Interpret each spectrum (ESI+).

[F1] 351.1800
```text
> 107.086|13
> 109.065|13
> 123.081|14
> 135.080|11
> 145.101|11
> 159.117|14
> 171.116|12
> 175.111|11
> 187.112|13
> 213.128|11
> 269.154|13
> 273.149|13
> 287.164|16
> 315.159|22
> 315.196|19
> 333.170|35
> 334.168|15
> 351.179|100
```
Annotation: Ion C19H27O6+, likely [M+H]+ of C19H26O6; structure open. Elutes at 5.6 min.
Assigned peaks: 107.086 = C8H11+; 109.065 = C7H9O+; 123.081 = C8H11O+; 135.080 = C9H11O+; 145.101 = C11H13+; 159.117 = C12H15+; 171.116 = C13H15+; 175.111 = C12H15O+; 187.112 = C13H15O+; 213.128 = C15H17O+; 269.154 = C18H21O2+; 273.149 = C17H21O3+; 287.164 = C18H23O3+; 315.159 = C19H23O4+; 333.170 = C19H25O5+; 351.179 = C19H27O6+ (precursor)

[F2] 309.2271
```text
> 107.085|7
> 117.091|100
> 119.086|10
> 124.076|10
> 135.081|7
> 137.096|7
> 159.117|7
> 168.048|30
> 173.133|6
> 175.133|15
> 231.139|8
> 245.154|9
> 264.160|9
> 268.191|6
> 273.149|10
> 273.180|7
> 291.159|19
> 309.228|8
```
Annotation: Ion C15H33O6+, likely [M+H]+ of C15H32O6; structure open. A better scan would help confirm this. Elutes at 5.4 min.
Assigned peaks: 107.085 = C8H11+; 117.091 = C6H13O2+; 119.086 = C9H11+; 135.081 = C9H11O+; 137.096 = C9H13O+; 159.117 = C12H15+; 175.133 = C9H19O3+; 309.228 = C15H33O6+ (precursor)
Structure candidates for C15H32O6 [M+H]+, most likely first: PPG (5), CC(O)COC(C)COC(C)COC(C)COC(C)CO, p=24%; OCCCOCCCOCCCOCCCOCCCO, p=5%; CC(O)COCC(C)OC(C)COCC(C)OC(C)CO, p=5%; COC(C)COCC(C)OCCOC(C)COCC(C)O, p=3%; none of these, p=63%

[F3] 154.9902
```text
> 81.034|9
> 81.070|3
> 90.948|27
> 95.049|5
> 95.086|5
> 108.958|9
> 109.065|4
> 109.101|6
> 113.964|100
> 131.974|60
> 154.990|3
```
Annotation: Reads as iron adduct ion (FeC4H7N2O+). Elutes at 4.8 min.

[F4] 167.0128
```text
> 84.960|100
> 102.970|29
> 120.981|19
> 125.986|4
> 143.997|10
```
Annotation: Reads as inorganic or metal-containing ion. Elutes at 4.9 min.

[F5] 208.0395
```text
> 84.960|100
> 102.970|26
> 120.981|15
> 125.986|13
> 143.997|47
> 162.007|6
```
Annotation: Reads as calcium adduct ion (CaC7H10N3O2+). Elutes at 5.1 min.

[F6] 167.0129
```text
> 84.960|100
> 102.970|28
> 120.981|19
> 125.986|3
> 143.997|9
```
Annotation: Reads as inorganic or metal-containing ion. Elutes at 5.3 min.

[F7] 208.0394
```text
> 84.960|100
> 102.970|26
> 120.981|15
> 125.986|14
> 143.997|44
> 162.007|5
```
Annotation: Reads as calcium adduct ion (CaC7H10N3O2+). Elutes at 4.9 min.

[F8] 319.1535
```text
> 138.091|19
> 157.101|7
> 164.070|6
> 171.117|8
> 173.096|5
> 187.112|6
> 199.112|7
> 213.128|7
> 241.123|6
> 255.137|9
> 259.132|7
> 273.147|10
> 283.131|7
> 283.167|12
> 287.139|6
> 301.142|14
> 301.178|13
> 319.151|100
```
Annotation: Losses from the precursor: C2H4O2 to 259.132, CH2O2 + H2O to 255.137, C5H8O4 to 187.112, C6H10O5 to 157.101. By mass alone: 171.117 C13H15+, 157.101 C12H13+, 138.091 C8H12NO+. Formula: undetermined. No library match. Elutes at 5.5 min.

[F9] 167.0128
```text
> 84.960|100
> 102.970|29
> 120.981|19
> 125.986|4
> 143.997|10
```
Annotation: Reads as inorganic or metal-containing ion. Elutes at 5.3 min.

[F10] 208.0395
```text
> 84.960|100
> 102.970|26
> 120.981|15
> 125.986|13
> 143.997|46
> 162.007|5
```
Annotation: Reads as calcium adduct ion (CaC7H10N3O2+). Elutes at 5.2 min.

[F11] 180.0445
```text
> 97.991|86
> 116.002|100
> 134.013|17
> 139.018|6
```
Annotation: Reads as calcium adduct ion (CaC6H10N3O+). Elutes at 5.1 min.

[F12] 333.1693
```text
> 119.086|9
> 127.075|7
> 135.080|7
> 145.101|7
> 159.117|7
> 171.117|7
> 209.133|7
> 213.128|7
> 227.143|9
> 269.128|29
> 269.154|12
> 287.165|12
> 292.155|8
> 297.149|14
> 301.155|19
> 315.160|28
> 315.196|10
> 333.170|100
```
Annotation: Composition C19H25O5+; not identified further. Elutes at 5.5 min.
Assigned peaks: 119.086 = C9H11+; 127.075 = C7H11O2+; 135.080 = C9H11O+; 145.101 = C11H13+; 159.117 = C12H15+; 171.117 = C13H15+; 209.133 = C16H17+; 213.128 = C15H17O+; 227.143 = C16H19O+; 269.154 = C18H21O2+; 287.165 = C18H23O3+; 297.149 = C19H21O3+; 315.160 = C19H23O4+; 333.170 = C19H25O5+ (precursor)

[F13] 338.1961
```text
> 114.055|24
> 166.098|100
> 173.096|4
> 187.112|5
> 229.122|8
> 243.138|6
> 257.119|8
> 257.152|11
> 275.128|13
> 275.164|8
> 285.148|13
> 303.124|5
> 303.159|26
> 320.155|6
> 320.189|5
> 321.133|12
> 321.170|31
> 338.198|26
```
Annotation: Composition C18H28NO5+; not identified further. Elutes at 5.4 min.

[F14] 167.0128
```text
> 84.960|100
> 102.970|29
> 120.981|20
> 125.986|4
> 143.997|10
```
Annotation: Reads as inorganic or metal-containing ion. Elutes at 5.4 min.

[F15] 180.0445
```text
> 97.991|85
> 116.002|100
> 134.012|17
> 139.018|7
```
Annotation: Reads as calcium adduct ion (CaC6H10N3O+). Elutes at 5.2 min.

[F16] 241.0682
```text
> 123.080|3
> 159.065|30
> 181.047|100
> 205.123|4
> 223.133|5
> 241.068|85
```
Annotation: [M+Na]+ of C9H14O6, probably triacetin, CC(=O)OCC(COC(C)=O)OC(C)=O. Elutes at 5.0 min.
Assigned peaks: 159.065 = C7H11O4+; 181.047 = C7H10NaO4+; 241.068 = C9H14NaO6+ (precursor)
Structure candidates for C9H14O6 [M+Na]+, most likely first: triacetin, CC(=O)OCC(COC(C)=O)OC(C)=O, p=89%; none of these, p=11%

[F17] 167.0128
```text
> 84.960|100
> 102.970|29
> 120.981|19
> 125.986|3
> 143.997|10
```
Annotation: Reads as inorganic or metal-containing ion. Elutes at 5.0 min.

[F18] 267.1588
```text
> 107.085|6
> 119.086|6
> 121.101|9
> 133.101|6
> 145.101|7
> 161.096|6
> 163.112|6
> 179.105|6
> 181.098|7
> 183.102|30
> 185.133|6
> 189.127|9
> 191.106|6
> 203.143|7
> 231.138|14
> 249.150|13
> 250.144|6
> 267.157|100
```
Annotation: Losses from the precursor: 2 H2O to 231.138, CH2O2 + H2O to 203.143, C6H10O4 to 121.101. By mass alone: 163.112 C11H15O+, 145.101 C11H13+, 133.101 C10H13+, 121.101 C9H13+, 119.086 C9H11+, 107.085 C8H11+. Formula: undetermined. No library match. Elutes at 5.5 min.

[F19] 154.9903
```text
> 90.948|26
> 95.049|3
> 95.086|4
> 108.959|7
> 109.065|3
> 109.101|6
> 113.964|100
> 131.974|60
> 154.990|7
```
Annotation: Reads as iron adduct ion (FeC4H7N2O+). Elutes at 5.0 min.

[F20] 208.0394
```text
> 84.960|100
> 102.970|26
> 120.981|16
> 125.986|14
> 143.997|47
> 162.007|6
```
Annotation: Reads as calcium adduct ion (CaC7H10N3O2+). Elutes at 5.0 min.

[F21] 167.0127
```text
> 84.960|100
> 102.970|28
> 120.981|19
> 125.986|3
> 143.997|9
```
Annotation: Reads as inorganic or metal-containing ion. Elutes at 5.5 min.

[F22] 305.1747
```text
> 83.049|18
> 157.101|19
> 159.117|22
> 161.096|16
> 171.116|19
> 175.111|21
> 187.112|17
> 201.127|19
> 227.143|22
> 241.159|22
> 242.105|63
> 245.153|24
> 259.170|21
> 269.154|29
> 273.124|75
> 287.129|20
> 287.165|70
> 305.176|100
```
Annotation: Composition C18H25O4+; not identified further. Elutes at 5.5 min.
Assigned peaks: 83.049 = C5H7O+; 157.101 = C12H13+; 159.117 = C12H15+; 161.096 = C11H13O+; 171.116 = C13H15+; 175.111 = C12H15O+; 187.112 = C13H15O+; 201.127 = C14H17O+; 227.143 = C16H19O+; 241.159 = C17H21O+; 245.153 = C16H21O2+; 259.170 = C17H23O2+; 269.154 = C18H21O2+; 287.165 = C18H23O3+; 305.176 = C18H25O4+ (precursor)

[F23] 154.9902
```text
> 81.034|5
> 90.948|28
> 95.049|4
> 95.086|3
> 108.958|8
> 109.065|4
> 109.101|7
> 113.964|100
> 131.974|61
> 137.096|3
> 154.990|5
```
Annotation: Reads as iron adduct ion (FeC4H7N2O+). Elutes at 4.9 min.

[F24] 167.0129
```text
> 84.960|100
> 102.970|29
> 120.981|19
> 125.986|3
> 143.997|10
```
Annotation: Reads as inorganic or metal-containing ion. Elutes at 5.2 min.

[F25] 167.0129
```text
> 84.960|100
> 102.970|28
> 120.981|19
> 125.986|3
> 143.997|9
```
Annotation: Reads as inorganic or metal-containing ion. Elutes at 5.1 min.

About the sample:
Source given for the study: environmental samples
Instrument: Q Exactive
Method: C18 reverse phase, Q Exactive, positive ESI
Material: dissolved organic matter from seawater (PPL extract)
Extract: solid phase extraction (PPL), methanol
Setting: oxycline
Project: Lab ETNP 2017 and 2018
Keywords: DOM, marine metabolomes
Accession: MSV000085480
